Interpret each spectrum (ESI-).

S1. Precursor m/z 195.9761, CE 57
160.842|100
Reads as inorganic or metal-containing ion. This scan alone may not settle the call. The spectrum may be mixed. RT = 6.8 min

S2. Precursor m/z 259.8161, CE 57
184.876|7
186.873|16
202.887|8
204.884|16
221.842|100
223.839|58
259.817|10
Reads as inorganic or metal-containing ion. RT = 6.7 min

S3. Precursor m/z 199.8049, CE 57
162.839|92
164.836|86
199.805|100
Reads as inorganic or metal-containing ion. This scan alone may not settle the call. RT = 6.8 min

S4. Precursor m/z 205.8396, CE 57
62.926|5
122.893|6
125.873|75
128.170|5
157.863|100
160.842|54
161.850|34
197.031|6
Reads as inorganic or metal-containing ion. RT = 6.7 min

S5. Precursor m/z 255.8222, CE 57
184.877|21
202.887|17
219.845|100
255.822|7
Reads as inorganic or metal-containing ion. RT = 6.8 min

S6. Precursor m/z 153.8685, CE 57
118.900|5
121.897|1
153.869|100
Reads as inorganic or metal-containing ion. This scan alone may not settle the call. RT = 6.8 min

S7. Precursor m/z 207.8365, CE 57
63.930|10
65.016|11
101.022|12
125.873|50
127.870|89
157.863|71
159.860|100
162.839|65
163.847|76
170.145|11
Reads as inorganic or metal-containing ion. RT = 6.7 min

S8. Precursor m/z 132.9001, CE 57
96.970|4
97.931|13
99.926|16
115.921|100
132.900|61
Reads as inorganic or metal-containing ion. The spectrum may be mixed. RT = 6.7 min

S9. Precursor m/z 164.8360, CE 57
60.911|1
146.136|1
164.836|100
Reads as inorganic or metal-containing ion. This scan alone may not settle the call. RT = 6.8 min

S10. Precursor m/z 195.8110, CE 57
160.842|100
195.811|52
Reads as inorganic or metal-containing ion. This scan alone may not settle the call. RT = 6.8 min

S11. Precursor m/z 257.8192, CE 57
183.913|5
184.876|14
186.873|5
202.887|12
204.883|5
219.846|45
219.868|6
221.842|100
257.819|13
Reads as inorganic or metal-containing ion. RT = 6.8 min

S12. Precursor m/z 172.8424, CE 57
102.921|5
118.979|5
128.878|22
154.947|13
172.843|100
Reads as inorganic or metal-containing ion. RT = 6.7 min

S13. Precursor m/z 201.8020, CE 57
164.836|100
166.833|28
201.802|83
Reads as inorganic or metal-containing ion. RT = 6.8 min

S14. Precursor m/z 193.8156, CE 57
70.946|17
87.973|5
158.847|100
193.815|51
Reads as inorganic or metal-containing ion. This scan alone may not settle the call. The spectrum may be mixed. RT = 6.8 min

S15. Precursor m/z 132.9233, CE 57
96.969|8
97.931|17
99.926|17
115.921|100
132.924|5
Reads as inorganic or metal-containing ion. This scan alone may not settle the call. The spectrum may be mixed. RT = 6.7 min

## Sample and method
Sample origin: Homo sapiens
MS platform: Thermo Q Exactive HF hybrid Orbitrap
Preparation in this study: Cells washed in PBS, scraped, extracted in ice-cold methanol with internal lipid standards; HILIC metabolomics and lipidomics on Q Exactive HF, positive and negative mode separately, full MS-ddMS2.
Treatment: mock infection (DMEM only)
Material: A549 cells
Time: 4 days
Strain: A549
This injection: genotype: Human
Study: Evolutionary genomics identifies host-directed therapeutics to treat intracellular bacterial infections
